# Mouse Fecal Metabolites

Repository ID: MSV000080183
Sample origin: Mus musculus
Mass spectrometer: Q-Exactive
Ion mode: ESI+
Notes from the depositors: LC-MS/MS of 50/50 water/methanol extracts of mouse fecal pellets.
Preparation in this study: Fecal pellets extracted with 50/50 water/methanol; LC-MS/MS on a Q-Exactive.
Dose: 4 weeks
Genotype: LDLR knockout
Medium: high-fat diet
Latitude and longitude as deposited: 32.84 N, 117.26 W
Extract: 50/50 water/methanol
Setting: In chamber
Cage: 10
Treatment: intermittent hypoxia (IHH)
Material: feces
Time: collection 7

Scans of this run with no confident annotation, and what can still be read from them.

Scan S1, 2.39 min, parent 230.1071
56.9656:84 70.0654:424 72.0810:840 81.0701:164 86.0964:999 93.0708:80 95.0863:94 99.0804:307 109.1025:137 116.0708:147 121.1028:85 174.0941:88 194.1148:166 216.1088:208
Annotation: By mass alone: 95.0863 C7H11+, 93.0708 C7H9+, 86.0964 C5H12N+, 81.0701 C6H9+, 72.0810 C4H10N+, 70.0654 C4H8N+.

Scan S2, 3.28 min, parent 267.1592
107.0491:224[C7H7O+ (loss of C8H16O3)] 133.0649:74[C9H9O+ (loss of C6H14O3)] 147.0806:99[C10H11O+ (loss of C5H12O3)] 161.0958:118[C11H13O+ (loss of C4H10O3)] 170.1088:97 173.1326:999[C13H17+ (loss of C2H6O4)] 174.1361:155 175.1484:88[C13H19+ (loss of C2H4O4)] 185.1327:406[C14H17+ (loss of CH6O4)] 186.1358:66 191.1432:150[C13H19O+ (loss of C2H4O3)] 203.1432:417[C14H19O+ (loss of CH2O2 + H2O)] 221.1535:685[C14H21O2+ (loss of CH2O2)] 222.1566:103
Annotation: Likely formula C15H22O4 ([M+H]+, ion C15H23O4+). This scan alone may not settle the call.

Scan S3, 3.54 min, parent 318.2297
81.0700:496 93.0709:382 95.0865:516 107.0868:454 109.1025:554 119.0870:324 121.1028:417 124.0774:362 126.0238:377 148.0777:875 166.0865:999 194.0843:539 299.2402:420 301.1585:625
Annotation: By mass alone: 107.0868 C8H11+, 95.0865 C7H11+, 93.0709 C7H9+, 81.0700 C6H9+.

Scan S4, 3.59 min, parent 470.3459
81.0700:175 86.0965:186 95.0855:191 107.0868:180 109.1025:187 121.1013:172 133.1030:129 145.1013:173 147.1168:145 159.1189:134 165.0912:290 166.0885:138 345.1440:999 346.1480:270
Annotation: Ion formula probably C26H48NO6+. This scan alone may not settle the call.

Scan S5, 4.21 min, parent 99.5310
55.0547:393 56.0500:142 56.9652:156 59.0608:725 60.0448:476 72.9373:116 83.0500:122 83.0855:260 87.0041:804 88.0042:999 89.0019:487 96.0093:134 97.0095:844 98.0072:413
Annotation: No annotation.
